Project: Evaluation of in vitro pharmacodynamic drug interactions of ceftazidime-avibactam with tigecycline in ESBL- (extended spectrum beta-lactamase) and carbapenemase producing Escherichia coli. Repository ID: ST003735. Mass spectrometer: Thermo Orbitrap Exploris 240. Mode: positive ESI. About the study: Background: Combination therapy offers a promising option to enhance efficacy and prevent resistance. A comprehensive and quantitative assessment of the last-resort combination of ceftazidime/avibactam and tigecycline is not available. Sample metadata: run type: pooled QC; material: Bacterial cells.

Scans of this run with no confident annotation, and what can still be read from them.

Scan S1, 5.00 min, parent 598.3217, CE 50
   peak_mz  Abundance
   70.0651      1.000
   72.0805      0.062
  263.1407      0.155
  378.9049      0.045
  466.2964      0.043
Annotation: Ion formula probably C29H45N5NaO7+. Another ion of the same compound would help confirm this.
Fragment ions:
- 263.1407 = C17H20NaO+
- 72.0805 = C4H10N+
- 70.0651 = C4H8N+

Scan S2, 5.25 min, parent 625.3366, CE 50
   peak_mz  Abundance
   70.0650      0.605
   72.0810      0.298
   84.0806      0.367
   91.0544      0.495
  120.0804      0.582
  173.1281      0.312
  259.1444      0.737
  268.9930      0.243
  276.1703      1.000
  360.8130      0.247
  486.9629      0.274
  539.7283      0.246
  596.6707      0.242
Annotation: By mass alone: 173.1281 C8H17N2O2+, 120.0804 C8H10N+, 91.0544 C7H7+, 84.0806 C5H10N+, 72.0810 C4H10N+, 70.0650 C4H8N+.

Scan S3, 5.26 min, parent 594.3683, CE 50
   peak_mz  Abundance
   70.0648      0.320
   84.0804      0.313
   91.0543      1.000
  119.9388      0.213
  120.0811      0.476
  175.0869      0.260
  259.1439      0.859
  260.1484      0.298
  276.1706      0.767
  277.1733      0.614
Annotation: By mass alone: 120.0811 C8H10N+, 91.0543 C7H7+, 84.0804 C5H10N+, 70.0648 C4H8N+.

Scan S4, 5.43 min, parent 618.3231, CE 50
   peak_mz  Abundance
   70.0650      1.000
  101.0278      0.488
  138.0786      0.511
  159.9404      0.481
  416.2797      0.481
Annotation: Ion formula probably C27H45N7NaO8+. Another ion of the same compound would help confirm this.
Fragment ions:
- 138.0786 = C7H10N2O+•
- 70.0650 = C4H8N+

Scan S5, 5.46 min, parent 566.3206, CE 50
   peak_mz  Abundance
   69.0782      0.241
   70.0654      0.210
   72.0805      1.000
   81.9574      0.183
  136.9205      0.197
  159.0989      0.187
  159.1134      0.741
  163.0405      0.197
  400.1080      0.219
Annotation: By mass alone: 72.0805 C4H10N+, 70.0654 C4H8N+.

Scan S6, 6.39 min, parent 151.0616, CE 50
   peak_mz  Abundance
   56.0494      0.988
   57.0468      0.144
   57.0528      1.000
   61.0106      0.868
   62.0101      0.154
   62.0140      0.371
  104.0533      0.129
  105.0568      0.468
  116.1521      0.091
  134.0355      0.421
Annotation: The ion is C5H12NO2S+. Likely class: Carboxylic acids and derivatives. What was isolated is the M+1 isotope of that ion.

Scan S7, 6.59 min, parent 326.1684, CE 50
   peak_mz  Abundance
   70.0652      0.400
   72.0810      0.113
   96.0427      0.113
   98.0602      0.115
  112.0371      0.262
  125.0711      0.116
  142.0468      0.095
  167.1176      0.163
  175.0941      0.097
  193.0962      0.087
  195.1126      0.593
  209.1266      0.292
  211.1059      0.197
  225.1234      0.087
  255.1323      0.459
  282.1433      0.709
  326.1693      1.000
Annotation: C13H25N3NaO5+; most likely C13H25N3O5 as [M+Na]+. No structure assigned.
Ranked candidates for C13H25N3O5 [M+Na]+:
- Thr-Ile-Ala, CCC(C)C(NC(=O)C(N)C(C)O)C(=O)NC(C)C(=O)O: 6%
- Thr-Leu-Ala, CC(C)CC(NC(=O)C(N)C(C)O)C(=O)NC(C)C(=O)O: 5%
- other: 89%
Fragment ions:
- 326.1693 = precursor
- 225.1234 = C11H17N2O3+
- 211.1059 = C8H16N2NaO3+
- 209.1266 = C9H18N2NaO2+
- 195.1126 = C10H15N2O2+
- 193.0962 = C10H13N2O2+
- 167.1176 = C9H15N2O+
- 142.0468 = C4H9NNaO3+
- 125.0711 = C6H9N2O+
- 112.0371 = C3H7NNaO2+
- 98.0602 = C5H8NO+
- 96.0427 = C3H7NNaO+
- 72.0810 = C4H10N+
- 70.0652 = C4H8N+

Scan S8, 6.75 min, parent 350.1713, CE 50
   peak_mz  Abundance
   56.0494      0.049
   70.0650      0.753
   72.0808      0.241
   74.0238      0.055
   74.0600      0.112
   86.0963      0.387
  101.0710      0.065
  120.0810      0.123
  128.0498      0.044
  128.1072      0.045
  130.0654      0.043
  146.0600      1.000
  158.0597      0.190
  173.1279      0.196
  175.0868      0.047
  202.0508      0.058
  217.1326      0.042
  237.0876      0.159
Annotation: Ion formula probably C17H24N3O5+.
Fragment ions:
- 237.0876 = C11H13N2O4+
- 217.1326 = C13H17N2O+
- 175.0868 = C10H11N2O+
- 173.1279 = C8H17N2O2+
- 158.0597 = C10H8NO+
- 146.0600 = C9H8NO+
- 130.0654 = C9H8N+
- 128.1072 = C7H14NO+
- 128.0498 = C9H6N+
- 120.0810 = C8H10N+
- 101.0710 = C4H9N2O+
- 86.0963 = C5H12N+
- 74.0600 = C3H8NO+
- 74.0238 = C2H4NO2+
- 72.0808 = C4H10N+
- 70.0650 = C4H8N+
- 56.0494 = C3H6N+
